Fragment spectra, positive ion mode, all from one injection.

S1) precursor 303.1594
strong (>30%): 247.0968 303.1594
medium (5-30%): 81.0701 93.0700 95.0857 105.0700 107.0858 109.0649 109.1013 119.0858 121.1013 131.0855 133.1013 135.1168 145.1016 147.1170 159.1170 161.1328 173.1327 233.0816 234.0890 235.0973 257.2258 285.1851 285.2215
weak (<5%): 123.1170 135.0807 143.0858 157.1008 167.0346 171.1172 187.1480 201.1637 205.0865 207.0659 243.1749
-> Likely formula C18H22O4 ([M+H]+, ion C18H23O4+). Confidence 0.82. Retention time: 10.5 min.
Annotated peaks: 81.0701: C6H9+ | 93.0700: C7H9+ | 95.0857: C7H11+ | 105.0700: C8H9+ | 107.0858: C8H11+ | 109.0649: C7H9O+ | 109.1013: C8H13+ | 119.0858: C9H11+ | 123.1170: C9H15+ | 131.0855: C10H11+ | 135.0807: C9H11O+ | 135.1168: C10H15+ | 143.0858: C11H11+ | 147.1170: C11H15+ | 157.1008: C12H13+ | 159.1170: C12H15+ | 161.1328: C12H17+ | 167.0346: C8H7O4+ | 171.1172: C13H15+ | 173.1327: C13H17+ | 187.1480: C14H19+ | 201.1637: C15H21+ | 205.0865: C12H13O3+ loss of C6H10O | 207.0659: C11H11O4+ loss of C7H12 | 233.0816: C13H13O4+ loss of C5H10 | 234.0890: C13H14O4+• | 235.0973: C13H15O4+ loss of C5H8 | 247.0968: C14H15O4+ loss of C4H8 | 303.1594: precursor

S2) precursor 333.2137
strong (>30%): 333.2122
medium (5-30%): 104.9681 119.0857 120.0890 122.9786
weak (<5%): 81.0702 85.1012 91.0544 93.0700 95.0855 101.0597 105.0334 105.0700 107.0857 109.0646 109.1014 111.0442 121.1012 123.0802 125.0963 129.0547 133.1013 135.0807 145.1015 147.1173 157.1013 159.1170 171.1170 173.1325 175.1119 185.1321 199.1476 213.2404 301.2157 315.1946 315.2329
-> Small ions: 147.1173 C11H15+, 135.0807 C9H11O+, 129.0547 C6H9O3+, 125.0963 C8H13O+, 123.0802 C8H11O+, 119.0857 C9H11+, 111.0442 C6H7O2+, 109.1014 C8H13+, 109.0646 C7H9O+, 107.0857 C8H11+, 105.0700 C8H9+, 101.0597 C5H9O2+, 95.0855 C7H11+, 93.0700 C7H9+, 91.0544 C7H7+, 85.1012 C6H13+, 81.0702 C6H9+. Commonly read as 91.0544 (benzyl or tropylium), though other structures fit. No confident formula. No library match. Retention time: 10.5 min.

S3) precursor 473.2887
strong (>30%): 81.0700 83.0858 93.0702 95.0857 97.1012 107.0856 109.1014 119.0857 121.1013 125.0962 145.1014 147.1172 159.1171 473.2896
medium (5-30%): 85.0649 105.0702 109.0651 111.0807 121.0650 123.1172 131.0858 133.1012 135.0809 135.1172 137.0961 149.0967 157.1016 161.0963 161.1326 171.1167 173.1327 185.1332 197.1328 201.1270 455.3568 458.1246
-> Tentative composition C26H42NaO6+. This ion alone may not settle the call. Confidence 0.67. Retention time: 10.5 min.
Annotated peaks: 81.0700: C6H9+ | 83.0858: C6H11+ | 85.0649: C5H9O+ | 93.0702: C7H9+ | 95.0857: C7H11+ | 97.1012: C7H13+ | 105.0702: C8H9+ | 107.0856: C8H11+ | 109.0651: C7H9O+ | 109.1014: C8H13+ | 111.0807: C7H11O+ | 119.0857: C9H11+ | 121.0650: C8H9O+ | 123.1172: C9H15+ | 125.0962: C8H13O+ | 131.0858: C10H11+ | 135.0809: C9H11O+ | 135.1172: C10H15+ | 137.0961: C9H13O+ | 147.1172: C11H15+ | 149.0967: C10H13O+ | 157.1016: C12H13+ | 159.1171: C12H15+ | 161.0963: C11H13O+ | 161.1326: C12H17+ | 171.1167: C13H15+ | 173.1327: C13H17+ | 185.1332: C14H17+ | 197.1328: C15H17+ | 201.1270: C14H17O+ | 473.2896: precursor

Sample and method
Source given for the study: environmental samples
Mass spectrometer: Q Exactive
Preparation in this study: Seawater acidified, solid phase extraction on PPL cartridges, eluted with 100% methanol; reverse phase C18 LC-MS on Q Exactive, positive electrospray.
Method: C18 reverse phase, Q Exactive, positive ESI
Extract: solid phase extraction (PPL), methanol
Material: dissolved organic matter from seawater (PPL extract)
Title: Lab ETNP 2017 and 2018
